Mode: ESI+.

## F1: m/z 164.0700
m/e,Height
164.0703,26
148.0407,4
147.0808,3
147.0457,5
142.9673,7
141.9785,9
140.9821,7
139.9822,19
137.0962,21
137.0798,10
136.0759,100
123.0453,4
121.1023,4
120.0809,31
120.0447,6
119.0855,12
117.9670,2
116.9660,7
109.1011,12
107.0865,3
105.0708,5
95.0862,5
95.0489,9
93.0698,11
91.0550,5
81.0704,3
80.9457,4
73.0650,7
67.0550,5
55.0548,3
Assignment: [M+H-H2O]+ of C9H11NO3; a weak lead is Tyrosine, NC(Cc1ccc(O)cc1)C(=O)O or something close to it. Estimated probability 0.55. Elutes at 146 s.
Structure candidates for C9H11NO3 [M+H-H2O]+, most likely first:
  Tyrosine, NC(Cc1ccc(O)cc1)C(=O)O, p=0.07
  3-Hydroxyphenylalanine, NC(Cc1cccc(O)c1)C(=O)O, p=0.03
  something else, p=0.90
Annotated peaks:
  m/z 67.0550 C5H7+ loss of C4H3NO2
  m/z 91.0550 C7H7+ loss of C2H3NO2
  m/z 93.0698 C7H9+ loss of C2HNO2
  m/z 95.0489 C6H7O+ loss of C3H3NO
  m/z 105.0708 C8H9+ loss of CHNO2
  m/z 120.0447 C7H6NO+ loss of C2H4O
  m/z 120.0809 C8H10N+ loss of CO2
  m/z 136.0759 C8H10NO+ loss of CO
  m/z 164.0703 C9H10NO2+ precursor

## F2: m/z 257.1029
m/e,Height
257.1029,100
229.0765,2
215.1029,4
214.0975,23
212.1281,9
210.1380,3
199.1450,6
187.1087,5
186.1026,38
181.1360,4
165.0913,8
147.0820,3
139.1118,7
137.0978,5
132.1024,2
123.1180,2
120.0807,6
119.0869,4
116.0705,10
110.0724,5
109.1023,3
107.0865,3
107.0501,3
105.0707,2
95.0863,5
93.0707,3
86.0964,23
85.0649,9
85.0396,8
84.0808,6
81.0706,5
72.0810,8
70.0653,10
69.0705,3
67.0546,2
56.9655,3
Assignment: [M+H]+ of C13H12N4O2; best candidate, uncertain: Lumiflavin, Cc1cc2nc3c(O)nc(=O)nc-3n(C)c2cc1C. Estimated probability 0.59. Elutes at 147 s.
Structure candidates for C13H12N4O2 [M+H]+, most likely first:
  Lumiflavin, Cc1cc2nc3c(O)nc(=O)nc-3n(C)c2cc1C, p=0.59
  1,7,8-trimethylbenzo[g]pteridine-2,4-dione, Cc1cc2nc3c(=O)[nH]c(=O)n(C)c3nc2cc1C, p=0.03
  8,9,10-trimethylbenzo[g]pteridine-2,4-dione, Cc1ccc2nc3c(=O)[nH]c(=O)nc-3n(C)c2c1C, p=0.03
  something else, p=0.35
Annotated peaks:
  m/z 67.0546 C5H7+ loss of C8H6N4O2
  m/z 69.0705 C5H9+ loss of C8H4N4O2
  m/z 70.0653 C4H8N+ loss of C9H5N3O2
  m/z 81.0706 C6H9+ loss of C7H4N4O2
  m/z 85.0396 C3H5N2O+ loss of C10H8N2O
  m/z 85.0649 C5H9O+ loss of C8H4N4O
  m/z 93.0707 C7H9+ loss of C6H4N4O2
  m/z 105.0707 C8H9+ loss of C5H4N4O2
  m/z 107.0501 C7H7O+ loss of C6H6N4O
  m/z 120.0807 C8H10N+ loss of C5H3N3O2
  m/z 186.1026 C11H12N3+ loss of C2HNO2
  m/z 214.0975 C12H12N3O+ loss of HNCO
  m/z 257.1029 C13H13N4O2+ precursor

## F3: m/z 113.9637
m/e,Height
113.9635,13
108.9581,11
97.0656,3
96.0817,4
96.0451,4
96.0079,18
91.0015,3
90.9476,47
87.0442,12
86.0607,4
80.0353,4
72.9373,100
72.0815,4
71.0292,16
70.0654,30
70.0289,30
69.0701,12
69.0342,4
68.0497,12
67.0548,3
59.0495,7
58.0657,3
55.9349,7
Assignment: Reads as iron adduct ion (FeC2H4NO+). Estimated probability 0.97. Elutes at 147 s.

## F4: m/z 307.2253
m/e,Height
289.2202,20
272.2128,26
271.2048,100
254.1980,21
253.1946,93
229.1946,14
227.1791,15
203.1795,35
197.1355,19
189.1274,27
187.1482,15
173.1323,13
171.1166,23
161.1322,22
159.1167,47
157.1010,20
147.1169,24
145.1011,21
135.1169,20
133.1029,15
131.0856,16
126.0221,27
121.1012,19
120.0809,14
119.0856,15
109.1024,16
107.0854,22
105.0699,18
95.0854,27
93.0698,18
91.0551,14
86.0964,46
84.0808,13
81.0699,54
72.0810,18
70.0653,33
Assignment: Precursor loses 2 H2O to 271.2048, 3 H2O to 253.1946. Small ions: 173.1323 C13H17+, 161.1322 C12H17+, 159.1167 C12H15+, 147.1169 C11H15+, 145.1011 C11H13+, 135.1169 C10H15+, 131.0856 C10H11+, 121.1012 C9H13+, 119.0856 C9H11+, 109.1024 C8H13+, 107.0854 C8H11+, 105.0699 C8H9+, 95.0854 C7H11+, 93.0698 C7H9+, 91.0551 C7H7+, 86.0964 C5H12N+, 84.0808 C5H10N+, 81.0699 C6H9+, 72.0810 C4H10N+, 70.0653 C4H8N+. Commonly read as 86.0964 (leucine or isoleucine immonium), 70.0653 (proline immonium), though other structures fit. No confident formula. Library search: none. Elutes at 147 s.

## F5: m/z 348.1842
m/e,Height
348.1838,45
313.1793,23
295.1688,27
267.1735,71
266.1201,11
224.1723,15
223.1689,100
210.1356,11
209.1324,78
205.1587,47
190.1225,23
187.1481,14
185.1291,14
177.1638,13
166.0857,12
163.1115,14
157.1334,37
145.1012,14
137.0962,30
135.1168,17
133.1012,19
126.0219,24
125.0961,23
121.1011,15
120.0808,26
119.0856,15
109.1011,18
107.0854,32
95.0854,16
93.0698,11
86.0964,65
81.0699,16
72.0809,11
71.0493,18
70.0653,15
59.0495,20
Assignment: C16H30NO5S+; most likely C16H29NO5S as [M+H]+. No structure assigned. A better scan would help confirm this. Estimated probability 0.70. Elutes at 148 s.
Annotated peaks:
  m/z 59.0495 C3H7O+
  m/z 70.0653 C4H8N+
  m/z 71.0493 C4H7O+
  m/z 72.0809 C4H10N+
  m/z 81.0699 C6H9+
  m/z 86.0964 C5H12N+
  m/z 93.0698 C7H9+
  m/z 95.0854 C7H11+
  m/z 107.0854 C8H11+
  m/z 109.1011 C8H13+
  m/z 119.0856 C9H11+
  m/z 120.0808 C8H10N+
  m/z 121.1011 C9H13+
  m/z 125.0961 C8H13O+
  m/z 126.0219 C2H8NO3S+
  m/z 133.1012 C10H13+
  m/z 135.1168 C10H15+
  m/z 137.0962 C9H13O+
  m/z 145.1012 C11H13+
  m/z 163.1115 C11H15O+ loss of C5H15NO4S
  m/z 166.0857 C9H12NO2+ loss of C7H18O3S
  m/z 177.1638 C13H21+ loss of C3H9NO5S
  m/z 187.1481 C14H19+ loss of C2H11NO5S
  m/z 190.1225 C12H16NO+ loss of C4H14O4S
  m/z 205.1587 C14H21O+ loss of C2H9NO4S
  m/z 223.1689 C14H23O2+ loss of C2H7NO3S
  m/z 266.1201 C14H20NO2S+ loss of C2H10O3
  m/z 348.1838 C16H30NO5S+ precursor

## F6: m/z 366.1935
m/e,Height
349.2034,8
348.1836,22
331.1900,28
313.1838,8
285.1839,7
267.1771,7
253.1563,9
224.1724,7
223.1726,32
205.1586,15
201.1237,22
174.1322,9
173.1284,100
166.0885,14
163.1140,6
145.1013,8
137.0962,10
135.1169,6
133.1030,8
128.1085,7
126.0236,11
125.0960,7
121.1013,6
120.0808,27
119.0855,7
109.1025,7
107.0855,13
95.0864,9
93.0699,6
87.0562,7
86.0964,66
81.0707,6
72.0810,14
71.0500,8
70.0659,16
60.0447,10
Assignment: Best ion formula, uncertain: C16H32NO6S+. This ion alone may not settle the call. Estimated probability 0.56. Elutes at 148 s.
Annotated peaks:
  m/z 60.0447 C2H6NO+
  m/z 70.0659 C4H8N+
  m/z 71.0500 C4H7O+
  m/z 72.0810 C4H10N+
  m/z 81.0707 C6H9+
  m/z 86.0964 C5H12N+
  m/z 93.0699 C7H9+
  m/z 95.0864 C7H11+
  m/z 107.0855 C8H11+
  m/z 119.0855 C9H11+
  m/z 120.0808 C8H10N+
  m/z 121.1013 C9H13+
  m/z 125.0960 C8H13O+
  m/z 135.1169 C10H15+
  m/z 137.0962 C9H13O+
  m/z 145.1013 C11H13+
  m/z 163.1140 C8H19OS+
  m/z 166.0885 C6H16NO2S+
  m/z 205.1586 C14H21O+ loss of C2H11NO5S
  m/z 348.1836 C16H30NO5S+ loss of H2O

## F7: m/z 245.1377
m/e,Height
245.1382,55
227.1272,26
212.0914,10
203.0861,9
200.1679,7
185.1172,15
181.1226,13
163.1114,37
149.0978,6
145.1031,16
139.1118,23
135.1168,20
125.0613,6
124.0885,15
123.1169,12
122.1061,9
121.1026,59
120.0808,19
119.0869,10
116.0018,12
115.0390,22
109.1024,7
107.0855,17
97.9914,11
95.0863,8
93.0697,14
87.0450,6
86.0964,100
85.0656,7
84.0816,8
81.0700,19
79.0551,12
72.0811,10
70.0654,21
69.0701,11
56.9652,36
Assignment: Precursor loses H2O to 227.1272, C2H4O2 to 185.1172, CH2O2 + H2O to 181.1226. Small ions: 135.1168 C10H15+, 123.1169 C9H15+, 120.0808 C8H10N+, 115.0390 C5H7O3+, 107.0855 C8H11+, 95.0863 C7H11+, 93.0697 C7H9+, 87.0450 C4H7O2+, 86.0964 C5H12N+, 85.0656 C5H9O+, 84.0816 C5H10N+, 81.0700 C6H9+, 79.0551 C6H7+, 72.0811 C4H10N+, 70.0654 C4H8N+, 69.0701 C5H9+. Commonly read as 120.0808 (phenylalanine immonium), 86.0964 (leucine or isoleucine immonium), 70.0654 (proline immonium), though other structures fit. No confident formula. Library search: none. Elutes at 148 s.

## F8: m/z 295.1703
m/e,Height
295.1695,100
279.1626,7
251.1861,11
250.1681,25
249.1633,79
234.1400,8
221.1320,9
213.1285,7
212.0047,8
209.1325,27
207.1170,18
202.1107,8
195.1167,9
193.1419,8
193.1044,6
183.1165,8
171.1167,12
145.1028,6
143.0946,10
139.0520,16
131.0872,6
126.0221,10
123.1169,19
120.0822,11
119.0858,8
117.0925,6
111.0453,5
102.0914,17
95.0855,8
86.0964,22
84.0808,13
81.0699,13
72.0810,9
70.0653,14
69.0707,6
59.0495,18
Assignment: Small ions: 171.1167 C13H15+, 123.1169 C9H15+, 119.0858 C9H11+, 111.0453 C6H7O2+, 95.0855 C7H11+, 86.0964 C5H12N+, 84.0808 C5H10N+, 81.0699 C6H9+, 72.0810 C4H10N+, 70.0653 C4H8N+, 69.0707 C5H9+, 59.0495 C3H7O+. Commonly read as 86.0964 (leucine or isoleucine immonium), 84.0808 (lysine or pipecolate immonium), 70.0653 (proline immonium), though other structures fit. No confident formula. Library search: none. Elutes at 149 s.

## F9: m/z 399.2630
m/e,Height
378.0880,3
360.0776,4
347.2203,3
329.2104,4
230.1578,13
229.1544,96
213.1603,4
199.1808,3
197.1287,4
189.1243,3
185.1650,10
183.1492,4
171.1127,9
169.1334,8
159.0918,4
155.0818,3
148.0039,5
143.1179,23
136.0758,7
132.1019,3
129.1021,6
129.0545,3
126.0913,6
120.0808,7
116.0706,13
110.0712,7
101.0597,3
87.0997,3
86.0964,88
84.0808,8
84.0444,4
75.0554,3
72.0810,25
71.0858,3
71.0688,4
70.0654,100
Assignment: C19H35N4O5+; most likely C19H34N4O5 as [M+H]+. No structure assigned. A better scan would help confirm this. Estimated probability 0.75. Elutes at 149 s.
Structure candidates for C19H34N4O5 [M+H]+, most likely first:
  CCC(C)C(NC(=O)CN)C(=O)NC(C(=O)N1CCCC1C(=O)O)C(C)CC (in silico), p=0.05
  CCC(C)C(NC(=O)CN)C(=O)NC(CC(C)C)C(=O)N1CCCC1C(=O)O (in silico), p=0.05
  something else, p=0.90
Annotated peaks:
  m/z 70.0654 C4H8N+
  m/z 72.0810 C4H10N+
  m/z 84.0444 C4H6NO+
  m/z 84.0808 C5H10N+
  m/z 86.0964 C5H12N+
  m/z 110.0712 C5H8N3+
  m/z 116.0706 C5H10NO2+
  m/z 120.0808 C8H10N+
  m/z 126.0913 C7H12NO+
  m/z 129.1021 C6H13N2O+
  m/z 136.0758 C8H10NO+
  m/z 143.1179 C7H15N2O+
  m/z 169.1334 C9H17N2O+
  m/z 171.1127 C8H15N2O2+
  m/z 183.1492 C10H19N2O+
  m/z 185.1650 C10H21N2O+
  m/z 197.1287 C10H17N2O2+
  m/z 213.1603 C11H21N2O2+ loss of C8H14N2O3
  m/z 229.1544 C11H21N2O3+ loss of C8H14N2O2

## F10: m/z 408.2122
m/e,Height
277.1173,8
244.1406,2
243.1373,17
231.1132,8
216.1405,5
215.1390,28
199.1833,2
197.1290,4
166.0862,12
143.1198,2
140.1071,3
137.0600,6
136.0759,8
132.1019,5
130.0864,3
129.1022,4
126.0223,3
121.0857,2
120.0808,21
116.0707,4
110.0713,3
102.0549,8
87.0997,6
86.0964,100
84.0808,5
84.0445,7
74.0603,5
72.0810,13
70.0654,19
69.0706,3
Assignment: [M+H]+ of C20H29N3O6; a weak lead is Ile-Glu-Phe, CCC(C)C(N)C(=O)NC(CCC(=O)O)C(=O)NC(Cc1ccccc1)C(=O)O or something close to it. Estimated probability 0.52. Elutes at 150 s.
Structure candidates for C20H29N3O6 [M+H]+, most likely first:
  Ile-Glu-Phe, CCC(C)C(N)C(=O)NC(CCC(=O)O)C(=O)NC(Cc1ccccc1)C(=O)O, p=0.34
  Leu-Glu-Phe, CC(C)CC(N)C(=O)NC(CCC(=O)O)C(=O)NC(Cc1ccccc1)C(=O)O, p=0.09
  Glu-Ile-Phe, CCC(C)C(NC(=O)C(N)CCC(=O)O)C(=O)NC(Cc1ccccc1)C(=O)O, p=0.04
  something else, p=0.53
Annotated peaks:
  m/z 70.0654 C4H8N+
  m/z 72.0810 C4H10N+
  m/z 74.0603 C3H8NO+
  m/z 84.0445 C4H6NO+
  m/z 84.0808 C5H10N+
  m/z 86.0964 C5H12N+
  m/z 102.0549 C4H8NO2+
  m/z 116.0707 C5H10NO2+
  m/z 120.0808 C8H10N+
  m/z 132.1019 C6H14NO2+
  m/z 136.0759 C8H10NO+
  m/z 137.0600 C8H9O2+
  m/z 166.0862 C9H12NO2+
  m/z 215.1390 C10H19N2O3+ loss of C10H11NO3
  m/z 231.1132 C13H15N2O2+ loss of C7H15NO4
  m/z 243.1373 C16H19O2+ loss of C4H11N3O4
  m/z 277.1173 C14H17N2O4+ loss of C6H13NO2

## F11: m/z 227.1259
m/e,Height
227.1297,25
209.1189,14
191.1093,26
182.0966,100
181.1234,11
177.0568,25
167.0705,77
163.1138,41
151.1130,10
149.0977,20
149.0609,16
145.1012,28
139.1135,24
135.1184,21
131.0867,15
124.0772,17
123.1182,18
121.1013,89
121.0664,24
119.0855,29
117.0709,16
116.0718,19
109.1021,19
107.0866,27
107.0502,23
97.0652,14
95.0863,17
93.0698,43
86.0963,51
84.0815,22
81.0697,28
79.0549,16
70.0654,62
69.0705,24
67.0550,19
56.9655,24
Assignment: Small ions: 121.1013 C9H13+, 119.0855 C9H11+, 93.0698 C7H9+, 86.0963 C5H12N+, 84.0815 C5H10N+, 81.0697 C6H9+, 70.0654 C4H8N+, 69.0705 C5H9+. Commonly read as 86.0963 (leucine or isoleucine immonium), 84.0815 (lysine or pipecolate immonium), 70.0654 (proline immonium), though other structures fit. No confident formula. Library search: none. Elutes at 151 s.

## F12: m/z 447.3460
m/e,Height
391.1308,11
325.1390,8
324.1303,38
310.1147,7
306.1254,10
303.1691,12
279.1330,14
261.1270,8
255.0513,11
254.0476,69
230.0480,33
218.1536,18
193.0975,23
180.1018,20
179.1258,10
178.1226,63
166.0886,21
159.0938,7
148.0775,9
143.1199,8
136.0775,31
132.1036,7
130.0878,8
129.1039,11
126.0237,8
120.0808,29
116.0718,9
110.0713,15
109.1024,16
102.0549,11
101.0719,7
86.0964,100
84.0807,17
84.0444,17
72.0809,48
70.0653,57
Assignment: Small ions: 120.0808 C8H10N+, 116.0718 C5H10NO2+, 109.1024 C8H13+, 102.0549 C4H8NO2+, 101.0719 C4H9N2O+, 86.0964 C5H12N+, 84.0807 C5H10N+, 84.0444 C4H6NO+, 72.0809 C4H10N+, 70.0653 C4H8N+. Commonly read as 120.0808 (phenylalanine immonium), 86.0964 (leucine or isoleucine immonium), 84.0807 (lysine or pipecolate immonium), though other structures fit. No confident formula. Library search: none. Elutes at 151 s.

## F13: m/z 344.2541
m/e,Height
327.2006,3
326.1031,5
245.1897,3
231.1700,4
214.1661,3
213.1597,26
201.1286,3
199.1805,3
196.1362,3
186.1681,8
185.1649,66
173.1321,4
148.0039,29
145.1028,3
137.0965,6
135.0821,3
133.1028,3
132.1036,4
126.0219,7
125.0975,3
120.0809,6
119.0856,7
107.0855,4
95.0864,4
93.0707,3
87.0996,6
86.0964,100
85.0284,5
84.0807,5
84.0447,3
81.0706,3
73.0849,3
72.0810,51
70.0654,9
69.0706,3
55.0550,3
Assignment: [M+H]+ of C17H33N3O4; a weak lead is Val-Leu-Ile, CCC(C)C(NC(=O)C(CC(C)C)NC(=O)C(N)C(C)C)C(=O)O or something close to it. Likely class: Polypeptides. Estimated probability 0.51. Elutes at 151 s.
Structure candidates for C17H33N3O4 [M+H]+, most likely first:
  Val-Ile-Ile, CCC(C)C(NC(=O)C(NC(=O)C(N)C(C)C)C(C)CC)C(=O)O, p=0.06
  Val-Ile-Leu, CCC(C)C(NC(=O)C(N)C(C)C)C(=O)NC(CC(C)C)C(=O)O, p=0.04
  Val-Leu-Ile, CCC(C)C(NC(=O)C(CC(C)C)NC(=O)C(N)C(C)C)C(=O)O, p=0.03
  something else, p=0.87
Annotated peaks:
  m/z 70.0654 C4H8N+
  m/z 72.0810 C4H10N+
  m/z 84.0807 C5H10N+
  m/z 85.0284 C4H5O2+
  m/z 86.0964 C5H12N+
  m/z 107.0855 C8H11+
  m/z 119.0856 C9H11+
  m/z 120.0809 C8H10N+
  m/z 137.0965 C9H13O+
  m/z 173.1321 C13H17+ loss of C4H17N3O4
  m/z 185.1649 C10H21N2O+ loss of C7H13NO3
  m/z 213.1597 C11H21N2O2+ loss of C6H13NO2
  m/z 231.1700 C11H23N2O3+ loss of C6H11NO

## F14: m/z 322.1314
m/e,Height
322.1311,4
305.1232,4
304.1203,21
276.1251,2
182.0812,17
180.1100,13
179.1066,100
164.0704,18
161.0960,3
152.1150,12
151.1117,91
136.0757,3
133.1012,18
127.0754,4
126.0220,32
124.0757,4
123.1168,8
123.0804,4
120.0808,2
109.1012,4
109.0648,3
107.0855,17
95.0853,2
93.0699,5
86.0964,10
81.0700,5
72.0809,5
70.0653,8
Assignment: Best ion formula, uncertain: C13H24NO6S+. Estimated probability 0.73. Elutes at 151 s.
Annotated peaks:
  m/z 70.0653 C4H8N+
  m/z 72.0809 C4H10N+
  m/z 81.0700 C6H9+
  m/z 86.0964 C5H12N+
  m/z 93.0699 C7H9+
  m/z 107.0855 C8H11+
  m/z 123.1168 C9H15+ loss of C4H9NO6S
  m/z 126.0220 C2H8NO3S+ loss of C11H16O3
  m/z 133.1012 C10H13+ loss of C3H11NO6S
  m/z 151.1117 C10H15O+ loss of C3H9NO5S
  m/z 164.0704 C9H10NO2+ loss of C4H14O4S
  m/z 179.1066 C11H15O2+ loss of C2H9NO4S
  m/z 182.0812 C9H12NO3+ loss of C4H12O3S
  m/z 304.1203 C13H22NO5S+ loss of H2O
  m/z 322.1311 C13H24NO6S+ precursor

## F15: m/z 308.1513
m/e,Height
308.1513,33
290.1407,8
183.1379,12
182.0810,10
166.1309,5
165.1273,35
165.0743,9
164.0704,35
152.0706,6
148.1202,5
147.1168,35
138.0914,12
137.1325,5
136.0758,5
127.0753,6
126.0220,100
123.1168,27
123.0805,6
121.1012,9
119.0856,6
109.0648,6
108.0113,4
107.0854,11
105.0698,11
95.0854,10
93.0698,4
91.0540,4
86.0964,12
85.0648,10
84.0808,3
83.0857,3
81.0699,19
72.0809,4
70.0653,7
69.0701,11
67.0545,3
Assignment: C13H26NO5S+; most likely C13H25NO5S as [M+H]+. No structure assigned. Estimated probability 0.83. Elutes at 152 s.
Annotated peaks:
  m/z 69.0701 C5H9+
  m/z 70.0653 C4H8N+
  m/z 72.0809 C4H10N+
  m/z 81.0699 C6H9+
  m/z 85.0648 C5H9O+
  m/z 86.0964 C5H12N+
  m/z 93.0698 C7H9+
  m/z 95.0854 C7H11+
  m/z 105.0698 C8H9+
  m/z 107.0854 C8H11+
  m/z 109.0648 C7H9O+ loss of C6H17NO4S
  m/z 119.0856 C9H11+ loss of C4H15NO5S
  m/z 121.1012 C9H13+ loss of C4H13NO5S
  m/z 123.0805 C8H11O+ loss of C5H15NO4S
  m/z 123.1168 C9H15+ loss of C4H11NO5S
  m/z 126.0220 C2H8NO3S+ loss of C11H18O2
  m/z 127.0753 C7H11O2+ loss of C6H15NO3S
  m/z 136.0758 C8H10NO+ loss of C5H16O4S
  m/z 137.1325 C10H17+ loss of C3H9NO5S
  m/z 138.0914 C8H12NO+ loss of C5H14O4S
  m/z 147.1168 C11H15+ loss of C2H11NO5S
  m/z 152.0706 C8H10NO2+ loss of C5H16O3S
  m/z 164.0704 C9H10NO2+ loss of C4H16O3S
  m/z 165.1273 C11H17O+ loss of C2H9NO4S
  m/z 183.1379 C11H19O2+ loss of C2H7NO3S
  m/z 290.1407 C13H24NO4S+ loss of H2O
  m/z 308.1513 C13H26NO5S+ precursor

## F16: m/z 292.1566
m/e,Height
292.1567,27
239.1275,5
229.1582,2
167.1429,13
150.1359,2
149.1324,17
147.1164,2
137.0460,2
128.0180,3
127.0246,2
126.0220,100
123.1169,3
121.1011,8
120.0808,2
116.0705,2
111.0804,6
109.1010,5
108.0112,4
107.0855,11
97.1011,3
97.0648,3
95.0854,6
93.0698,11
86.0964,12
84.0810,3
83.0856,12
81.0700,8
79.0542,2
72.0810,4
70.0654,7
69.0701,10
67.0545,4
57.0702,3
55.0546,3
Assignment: Tentatively the lipid FA 11:1 amide of taurine (C13H25NO4S, [M+H]+). Estimated probability 0.78. Elutes at 152 s.
Annotated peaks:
  m/z 69.0701 C5H9+
  m/z 70.0654 C4H8N+
  m/z 72.0810 C4H10N+
  m/z 81.0700 C6H9+
  m/z 83.0856 C6H11+
  m/z 86.0964 C5H12N+
  m/z 93.0698 C7H9+ loss of C6H17NO4S
  m/z 95.0854 C7H11+ loss of C6H15NO4S
  m/z 107.0855 C8H11+ loss of C5H15NO4S
  m/z 109.1010 C8H13+ loss of C5H13NO4S
  m/z 111.0804 C7H11O+ loss of C6H15NO3S
  m/z 121.1011 C9H13+ loss of C4H13NO4S
  m/z 126.0220 C2H8NO3S+ loss of C11H18O
  m/z 149.1324 C11H17+ loss of C2H9NO4S
  m/z 167.1429 C11H19O+ loss of C2H7NO3S
  m/z 292.1567 C13H26NO4S+ precursor

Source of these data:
Source: Mus musculus
MS platform: Q-Exactive
Preparation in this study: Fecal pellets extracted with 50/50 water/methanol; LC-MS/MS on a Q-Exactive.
Genotype: LDLR knockout
Setting: On counter
Dose: 4 weeks
Time: collection 6
Latitude and longitude as deposited: 32.84 N, 117.26 W
Material: feces
Treatment: room air control
Medium: high-fat diet
Extract: 50/50 water/methanol
Cage: 11
Study: Mouse Fecal Metabolites
